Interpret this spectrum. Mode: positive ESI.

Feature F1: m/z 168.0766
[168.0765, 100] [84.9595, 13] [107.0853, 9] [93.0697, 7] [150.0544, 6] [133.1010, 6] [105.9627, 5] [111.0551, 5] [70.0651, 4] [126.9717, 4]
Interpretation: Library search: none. Formula: undetermined. Low-mass fragments fit 111.0551 C5H7N2O+, 107.0853 C8H11+, 93.0697 C7H9+, 70.0651 C4H8N+. Commonly read as 70.0651 (proline immonium), though other structures fit. RT 114 s.

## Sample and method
Listed for the study as a whole: Aspergillaceae sp., Meruliaceae sp.
MS platform: Q Exactive Plus
Preparation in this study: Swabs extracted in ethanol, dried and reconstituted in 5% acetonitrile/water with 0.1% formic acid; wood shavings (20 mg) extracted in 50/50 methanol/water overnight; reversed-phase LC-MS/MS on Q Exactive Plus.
Run details: material: unwetted wood shavings; extract: 50/50 methanol/water
Title: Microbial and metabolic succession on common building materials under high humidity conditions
